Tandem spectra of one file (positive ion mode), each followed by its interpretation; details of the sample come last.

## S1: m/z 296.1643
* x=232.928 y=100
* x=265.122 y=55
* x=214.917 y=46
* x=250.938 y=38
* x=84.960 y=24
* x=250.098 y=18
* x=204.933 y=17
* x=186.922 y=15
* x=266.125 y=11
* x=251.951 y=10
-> Mass differences fit CH5N to 265.122. The ion is C19H22NO2+. Some main peaks are unassigned, so the spectrum may be mixed. RT 176 s.

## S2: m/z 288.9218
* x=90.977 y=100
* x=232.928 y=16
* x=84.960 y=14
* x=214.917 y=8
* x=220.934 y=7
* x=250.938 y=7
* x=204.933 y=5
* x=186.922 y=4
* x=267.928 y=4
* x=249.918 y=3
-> Likely inorganic or metal-containing ion. (p = 0.65). RT 179 s.

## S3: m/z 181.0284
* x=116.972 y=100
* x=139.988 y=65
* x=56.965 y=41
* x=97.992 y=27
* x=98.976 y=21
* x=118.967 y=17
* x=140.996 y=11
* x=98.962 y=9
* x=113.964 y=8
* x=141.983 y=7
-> Likely inorganic or metal-containing ion. (p = 0.80). RT 180 s.

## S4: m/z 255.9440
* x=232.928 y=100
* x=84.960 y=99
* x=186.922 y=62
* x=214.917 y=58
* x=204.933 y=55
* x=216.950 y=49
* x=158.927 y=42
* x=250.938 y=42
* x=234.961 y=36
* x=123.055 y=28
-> Likely inorganic or metal-containing ion. (p = 0.80). RT 179 s.

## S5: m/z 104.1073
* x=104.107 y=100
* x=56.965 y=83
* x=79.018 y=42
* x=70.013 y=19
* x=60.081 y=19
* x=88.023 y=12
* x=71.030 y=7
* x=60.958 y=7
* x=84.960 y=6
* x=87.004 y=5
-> Best ion formula, uncertain: C5H14NO+. Some main peaks are unassigned, so the spectrum may be mixed. RT 177 s.

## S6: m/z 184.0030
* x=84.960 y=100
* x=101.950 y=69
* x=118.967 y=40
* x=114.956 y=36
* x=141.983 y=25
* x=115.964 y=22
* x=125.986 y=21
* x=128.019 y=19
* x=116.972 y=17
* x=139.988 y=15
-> Likely inorganic or metal-containing ion. (p = 0.80). RT 182 s.

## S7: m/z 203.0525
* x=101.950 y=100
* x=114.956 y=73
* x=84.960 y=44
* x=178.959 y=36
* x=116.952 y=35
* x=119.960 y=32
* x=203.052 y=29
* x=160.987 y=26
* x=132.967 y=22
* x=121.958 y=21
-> Best ion formula, uncertain: C6H12NaO6+. Possibly formed in the source. Some main peaks are unassigned, so the spectrum may be mixed. RT 183 s.

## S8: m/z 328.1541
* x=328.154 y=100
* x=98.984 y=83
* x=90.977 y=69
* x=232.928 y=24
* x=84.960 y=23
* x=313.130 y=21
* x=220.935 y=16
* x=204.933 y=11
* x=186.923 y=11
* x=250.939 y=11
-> Best ion formula, uncertain: C19H22NO4+. Some main peaks are unassigned, so the spectrum may be mixed. RT 180 s.

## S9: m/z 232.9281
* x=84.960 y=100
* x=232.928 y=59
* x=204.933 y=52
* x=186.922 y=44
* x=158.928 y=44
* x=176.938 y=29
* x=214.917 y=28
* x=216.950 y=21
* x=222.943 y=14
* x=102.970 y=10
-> Likely inorganic or metal-containing ion. (p = 0.80). RT 180 s.

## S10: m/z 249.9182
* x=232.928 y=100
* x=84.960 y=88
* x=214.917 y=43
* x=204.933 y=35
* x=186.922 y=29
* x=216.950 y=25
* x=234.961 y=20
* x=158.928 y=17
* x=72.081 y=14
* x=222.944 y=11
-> Likely inorganic or metal-containing ion. (p = 0.80). RT 177 s.

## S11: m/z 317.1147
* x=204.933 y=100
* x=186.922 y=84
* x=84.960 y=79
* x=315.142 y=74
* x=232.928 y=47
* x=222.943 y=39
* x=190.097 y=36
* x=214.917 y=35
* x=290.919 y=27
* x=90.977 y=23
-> No confident formula. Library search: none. RT 182 s.

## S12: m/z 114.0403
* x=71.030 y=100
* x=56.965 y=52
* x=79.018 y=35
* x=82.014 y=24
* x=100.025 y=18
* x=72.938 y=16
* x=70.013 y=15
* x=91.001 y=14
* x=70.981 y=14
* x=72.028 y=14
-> Likely magnesium adduct ion: MgC3H8NO2+. This scan alone may not settle the call. (p = 0.72). RT 180 s.

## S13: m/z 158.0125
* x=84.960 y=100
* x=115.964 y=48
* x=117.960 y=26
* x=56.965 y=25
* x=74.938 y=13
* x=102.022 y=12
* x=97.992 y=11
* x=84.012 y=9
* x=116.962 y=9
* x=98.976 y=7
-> Likely inorganic or metal-containing ion. (p = 0.80). RT 182 s.

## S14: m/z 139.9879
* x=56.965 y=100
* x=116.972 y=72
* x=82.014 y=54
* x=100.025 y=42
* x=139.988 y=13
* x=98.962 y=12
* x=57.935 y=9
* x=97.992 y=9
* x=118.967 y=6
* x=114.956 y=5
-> Likely inorganic or metal-containing ion. (p = 0.80). RT 178 s.

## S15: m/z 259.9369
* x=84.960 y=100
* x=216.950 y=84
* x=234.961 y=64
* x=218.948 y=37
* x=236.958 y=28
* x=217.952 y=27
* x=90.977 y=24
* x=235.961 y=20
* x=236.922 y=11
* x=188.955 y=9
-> Likely inorganic or metal-containing ion. (p = 0.80). RT 179 s.

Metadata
Source: Nelumbo nucifera
Acquired on: Q Exactive
Study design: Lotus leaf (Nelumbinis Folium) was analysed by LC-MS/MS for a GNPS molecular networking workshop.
Material: leaf
Method: Q Exactive
Dataset: Workshop molecular network
